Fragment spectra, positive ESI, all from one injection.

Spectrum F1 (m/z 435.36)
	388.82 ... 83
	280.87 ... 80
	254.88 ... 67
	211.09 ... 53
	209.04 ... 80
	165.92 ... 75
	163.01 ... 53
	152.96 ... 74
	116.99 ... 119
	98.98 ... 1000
Best ion formula, uncertain: C24H52O4P+. Retention time: 5.7 min.
Possible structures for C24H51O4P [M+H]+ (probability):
- Tris(2-ethylhexyl)phosphate, CCCCC(CC)COP(=O)(OCC(CC)CCCC)OCC(CC)CCCC, p=0.39
- other, p=0.61

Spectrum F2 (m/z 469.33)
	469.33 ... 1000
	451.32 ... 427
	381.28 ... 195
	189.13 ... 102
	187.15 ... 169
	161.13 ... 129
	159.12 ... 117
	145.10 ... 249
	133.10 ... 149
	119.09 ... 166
Likely 11-Anhydro-16-oxoalisol A, CC(CC(O)C(O)C(C)(C)O)C1=C2C=CC3C4(C)CCC(=O)C(C)(C)C4CCC3(C)C2(C)CC1=O (C30H46O5, [M+H-H2O]+). Retention time: 4.3 min.
Possible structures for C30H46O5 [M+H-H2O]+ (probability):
- 11-Anhydro-16-oxoalisol A, CC(CC(O)C(O)C(C)(C)O)C1=C2C=CC3C4(C)CCC(=O)C(C)(C)C4CCC3(C)C2(C)CC1=O, p=0.76
- Alisol C, CC(CC(O)C1OC1(C)C)C1=C2CC(O)C3C4(C)CCC(=O)C(C)(C)C4CCC3(C)C2(C)CC1=O, p=0.06
- Cimigenol-3-one, CC1CC2OC3(OC2C(C)(C)O)C1C1(C)CCC24CC25CCC(=O)C(C)(C)C5CCC4C1(C)C3O, p=0.04
- other, p=0.14

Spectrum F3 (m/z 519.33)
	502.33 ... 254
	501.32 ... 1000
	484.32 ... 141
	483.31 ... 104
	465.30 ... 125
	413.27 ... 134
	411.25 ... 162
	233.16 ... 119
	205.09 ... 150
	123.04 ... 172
Best ion formula, uncertain: C30H47O7+. Retention time: 3.4 min.

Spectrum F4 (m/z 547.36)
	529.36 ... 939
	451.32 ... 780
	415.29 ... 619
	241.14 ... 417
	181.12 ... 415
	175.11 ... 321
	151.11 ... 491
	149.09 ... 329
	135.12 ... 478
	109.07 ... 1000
Best ion formula, uncertain: C32H51O7+. Retention time: 3.2 min.

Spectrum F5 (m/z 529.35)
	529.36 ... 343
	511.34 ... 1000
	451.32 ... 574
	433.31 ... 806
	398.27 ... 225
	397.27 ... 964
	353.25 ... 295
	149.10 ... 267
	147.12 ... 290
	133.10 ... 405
Best ion formula, uncertain: C32H49O6+. Retention time: 3.7 min.
Possible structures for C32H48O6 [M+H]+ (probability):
- Alisol C monoacetate, CC(=O)OC(CC(C)C1=C2CC(O)C3C4(C)CCC(=O)C(C)(C)C4CCC3(C)C2(C)CC1=O)C1OC1(C)C, p=0.15
- other, p=0.85

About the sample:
Acquired on: Maxis II HD Bruker q-TOF
Run type: standard
Project: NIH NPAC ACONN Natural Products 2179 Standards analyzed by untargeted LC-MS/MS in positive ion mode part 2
